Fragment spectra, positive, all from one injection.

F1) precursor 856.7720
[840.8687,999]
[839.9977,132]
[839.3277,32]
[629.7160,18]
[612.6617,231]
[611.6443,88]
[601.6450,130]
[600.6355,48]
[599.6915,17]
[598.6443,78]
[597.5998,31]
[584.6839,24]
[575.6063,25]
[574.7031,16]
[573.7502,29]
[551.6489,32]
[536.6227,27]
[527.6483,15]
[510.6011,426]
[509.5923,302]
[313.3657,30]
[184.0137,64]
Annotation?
Tentative composition C55H102NO5+. This scan alone may not settle the call. RT 4255 s.

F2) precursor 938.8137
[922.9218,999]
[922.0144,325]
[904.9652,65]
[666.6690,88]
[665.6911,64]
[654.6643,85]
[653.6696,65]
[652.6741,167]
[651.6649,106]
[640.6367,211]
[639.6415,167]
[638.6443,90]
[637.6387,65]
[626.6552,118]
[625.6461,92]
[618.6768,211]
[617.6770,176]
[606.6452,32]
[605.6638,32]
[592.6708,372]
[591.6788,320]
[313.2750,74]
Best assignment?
Tentative composition C60H108NO6+. RT 4254 s.

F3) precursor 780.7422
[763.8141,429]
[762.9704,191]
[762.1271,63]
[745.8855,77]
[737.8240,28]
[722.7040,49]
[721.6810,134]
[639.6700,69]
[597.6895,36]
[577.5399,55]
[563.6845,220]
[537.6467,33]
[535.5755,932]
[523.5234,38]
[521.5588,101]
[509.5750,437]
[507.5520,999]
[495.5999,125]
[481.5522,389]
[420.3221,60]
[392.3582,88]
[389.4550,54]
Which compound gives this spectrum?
Tentative composition C49H98NO5+. RT 4256 s.

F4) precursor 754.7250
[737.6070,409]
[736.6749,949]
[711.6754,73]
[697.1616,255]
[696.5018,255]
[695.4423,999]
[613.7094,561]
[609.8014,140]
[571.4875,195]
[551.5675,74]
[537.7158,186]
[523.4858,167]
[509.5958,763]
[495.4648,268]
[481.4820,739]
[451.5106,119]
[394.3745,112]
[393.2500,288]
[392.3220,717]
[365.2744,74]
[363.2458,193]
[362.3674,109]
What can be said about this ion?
Tentative composition C47H96NO5+. This scan alone may not settle the call. RT 4257 s.

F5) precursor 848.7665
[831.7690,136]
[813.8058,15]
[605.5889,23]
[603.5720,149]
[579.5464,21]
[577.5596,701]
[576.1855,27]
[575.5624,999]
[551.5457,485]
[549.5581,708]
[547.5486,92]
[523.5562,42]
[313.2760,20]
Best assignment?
Tentative composition C53H102NO6+. This scan alone may not settle the call. RT 4243 s.

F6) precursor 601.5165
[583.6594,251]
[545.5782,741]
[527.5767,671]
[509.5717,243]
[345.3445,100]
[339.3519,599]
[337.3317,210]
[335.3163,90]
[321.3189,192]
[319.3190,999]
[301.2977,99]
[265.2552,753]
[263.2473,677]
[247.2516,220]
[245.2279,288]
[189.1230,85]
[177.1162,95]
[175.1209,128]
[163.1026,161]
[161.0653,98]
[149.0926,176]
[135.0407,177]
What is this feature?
Tentative composition C39H69O4+. Much of the strong signal is not assigned to this ion. RT 4241 s.

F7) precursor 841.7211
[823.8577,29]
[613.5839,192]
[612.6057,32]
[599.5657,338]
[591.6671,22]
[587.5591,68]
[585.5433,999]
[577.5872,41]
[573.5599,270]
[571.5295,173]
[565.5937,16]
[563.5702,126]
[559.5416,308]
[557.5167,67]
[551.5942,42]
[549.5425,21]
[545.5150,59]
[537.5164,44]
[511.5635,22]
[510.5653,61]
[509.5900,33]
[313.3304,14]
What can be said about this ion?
C52H98NaO6+; most likely C52H98O6 as [M+Na]+. No structure assigned. This scan alone may not settle the call. RT 4253 s.
Annotated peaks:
- 545.5150 C33H69O5+
- 557.5167 C34H69O5+
- 559.5416 C36H72NaO2+
- 571.5295 C35H71O5+
- 585.5433 C36H73O5+
- 587.5591 C36H75O5+

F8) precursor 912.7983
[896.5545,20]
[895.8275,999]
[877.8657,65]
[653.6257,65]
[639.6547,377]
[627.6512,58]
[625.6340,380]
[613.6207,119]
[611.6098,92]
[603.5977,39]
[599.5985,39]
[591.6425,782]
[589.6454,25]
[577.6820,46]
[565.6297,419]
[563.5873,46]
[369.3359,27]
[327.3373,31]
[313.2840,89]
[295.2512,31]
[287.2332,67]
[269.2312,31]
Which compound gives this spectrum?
The ion is C58H106NO6+. Likely class: Glycerolipids. RT 4247 s.
Annotated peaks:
- 565.6297 C39H81O+
- 591.6425 C41H83O+
- 653.6257 C45H81O2+

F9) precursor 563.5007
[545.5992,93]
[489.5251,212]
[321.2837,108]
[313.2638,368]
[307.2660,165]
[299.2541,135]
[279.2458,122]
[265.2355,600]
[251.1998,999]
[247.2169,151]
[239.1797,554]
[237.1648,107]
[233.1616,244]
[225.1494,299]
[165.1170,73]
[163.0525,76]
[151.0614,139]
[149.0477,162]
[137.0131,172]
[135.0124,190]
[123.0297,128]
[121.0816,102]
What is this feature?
The ion is C36H67O4+. This scan alone may not settle the call. RT 4251 s.

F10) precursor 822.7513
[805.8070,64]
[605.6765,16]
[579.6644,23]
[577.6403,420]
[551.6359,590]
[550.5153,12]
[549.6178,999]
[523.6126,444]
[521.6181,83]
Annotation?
Tentative composition C51H100NO6+. RT 4239 s.

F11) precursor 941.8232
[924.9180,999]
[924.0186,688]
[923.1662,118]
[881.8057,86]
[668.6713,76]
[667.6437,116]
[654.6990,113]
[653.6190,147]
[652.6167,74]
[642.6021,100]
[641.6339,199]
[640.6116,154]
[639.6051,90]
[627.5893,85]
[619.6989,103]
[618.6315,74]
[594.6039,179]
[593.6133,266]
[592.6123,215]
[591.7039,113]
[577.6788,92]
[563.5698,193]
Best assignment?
Tentative composition C59H109N2O6+. Another ion of the same compound would help confirm this. RT 4249 s.

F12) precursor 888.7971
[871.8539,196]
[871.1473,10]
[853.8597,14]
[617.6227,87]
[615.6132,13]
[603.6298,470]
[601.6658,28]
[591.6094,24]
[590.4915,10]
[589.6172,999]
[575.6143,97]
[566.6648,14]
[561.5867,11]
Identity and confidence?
Tentative composition C56H106NO6+. This scan alone may not settle the call. RT 4251 s.
Annotated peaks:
- 575.6143 C40H79O+
- 617.6227 C42H81O2+

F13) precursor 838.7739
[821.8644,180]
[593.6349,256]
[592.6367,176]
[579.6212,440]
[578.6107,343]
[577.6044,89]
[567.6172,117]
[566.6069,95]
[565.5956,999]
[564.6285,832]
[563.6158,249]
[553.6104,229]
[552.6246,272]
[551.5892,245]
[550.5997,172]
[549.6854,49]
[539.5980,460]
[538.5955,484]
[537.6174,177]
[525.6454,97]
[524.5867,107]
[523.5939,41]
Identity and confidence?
Tentative composition C52H102NO6+. What was isolated is the M+2 isotope of that ion. RT 4246 s.

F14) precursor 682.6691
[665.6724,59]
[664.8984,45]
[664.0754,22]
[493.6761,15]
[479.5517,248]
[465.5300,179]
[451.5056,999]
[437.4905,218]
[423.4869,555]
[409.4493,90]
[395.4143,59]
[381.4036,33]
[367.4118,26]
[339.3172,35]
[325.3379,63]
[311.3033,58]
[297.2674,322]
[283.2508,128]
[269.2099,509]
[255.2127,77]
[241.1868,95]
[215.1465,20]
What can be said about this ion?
Tentative composition C43H88NO4+. RT 4237 s.

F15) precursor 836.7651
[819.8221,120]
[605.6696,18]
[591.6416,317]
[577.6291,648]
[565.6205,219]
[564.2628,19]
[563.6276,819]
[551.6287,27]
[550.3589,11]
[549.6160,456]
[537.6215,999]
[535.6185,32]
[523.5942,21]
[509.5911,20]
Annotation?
The ion is C52H102NO6+. This scan alone may not settle the call. RT 4239 s.

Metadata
Organism or sample type: Homo sapiens
Mass spectrometer: LTQ Orbitrap Velos
Sample metadata: material: Calu-3 2B4 cells; method: lipidomics, positive mode; treatment: MERS-CoV delta16 mutant infection; time: 12 hours
Study: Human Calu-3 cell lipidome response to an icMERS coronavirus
